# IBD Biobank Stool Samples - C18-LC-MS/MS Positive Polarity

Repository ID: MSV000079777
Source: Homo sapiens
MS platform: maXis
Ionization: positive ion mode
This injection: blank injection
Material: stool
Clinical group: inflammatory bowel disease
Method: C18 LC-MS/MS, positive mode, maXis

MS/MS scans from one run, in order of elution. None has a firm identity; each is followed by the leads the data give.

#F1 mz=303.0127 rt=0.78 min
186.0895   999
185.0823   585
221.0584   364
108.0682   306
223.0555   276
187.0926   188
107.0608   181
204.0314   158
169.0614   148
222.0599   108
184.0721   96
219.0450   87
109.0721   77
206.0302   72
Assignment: Precursor loses SO3 to 223.0555. Formula candidates: C10H12ClN4OS2+ 0.10. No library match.

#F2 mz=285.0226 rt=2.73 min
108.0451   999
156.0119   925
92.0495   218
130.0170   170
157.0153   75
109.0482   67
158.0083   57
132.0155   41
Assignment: Likely Sulfachloropyridazine, Nc1ccc(S(=O)(=O)Nc2ccc(Cl)nn2)cc1 (C10H9ClN4O2S, [M+H]+). Confidence 0.84.
Peak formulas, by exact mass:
156.0119 C6H6NO2S+
130.0170 C4H5ClN3+
108.0451 C6H6NO+
92.0495 C6H6N+
Structure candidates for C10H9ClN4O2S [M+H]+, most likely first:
Sulfachloropyridazine, Nc1ccc(S(=O)(=O)Nc2ccc(Cl)nn2)cc1 (0.84)
Sulfaclozine, Nc1ccc(S(=O)(=O)Nc2cncc(Cl)n2)cc1 (0.06)
none of these (0.10)

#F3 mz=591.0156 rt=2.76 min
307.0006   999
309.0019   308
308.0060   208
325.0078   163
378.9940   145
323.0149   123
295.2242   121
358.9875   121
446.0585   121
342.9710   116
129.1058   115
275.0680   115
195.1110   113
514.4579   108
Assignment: The ion is C20H18Cl2N8NaO4S2+. This scan alone may not settle the call. Confidence 0.94.

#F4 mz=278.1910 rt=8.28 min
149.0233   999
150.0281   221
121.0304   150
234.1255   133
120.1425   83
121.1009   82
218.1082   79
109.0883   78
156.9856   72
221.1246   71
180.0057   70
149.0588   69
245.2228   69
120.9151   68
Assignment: No confident formula. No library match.

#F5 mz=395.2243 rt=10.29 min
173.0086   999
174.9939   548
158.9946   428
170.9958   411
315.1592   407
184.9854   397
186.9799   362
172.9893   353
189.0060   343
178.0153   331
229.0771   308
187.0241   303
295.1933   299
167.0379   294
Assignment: No confident formula. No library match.

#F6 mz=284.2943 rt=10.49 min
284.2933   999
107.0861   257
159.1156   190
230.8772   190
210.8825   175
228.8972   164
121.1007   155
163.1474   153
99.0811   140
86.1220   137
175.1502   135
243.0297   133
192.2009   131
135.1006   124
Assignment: Ion formula probably C18H38NO+. Some main peaks are unassigned, so the spectrum may be mixed.

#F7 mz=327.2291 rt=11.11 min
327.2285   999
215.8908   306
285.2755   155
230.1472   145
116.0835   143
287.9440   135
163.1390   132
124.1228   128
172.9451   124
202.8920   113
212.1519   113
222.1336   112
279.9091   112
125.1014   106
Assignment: No confident formula. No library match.
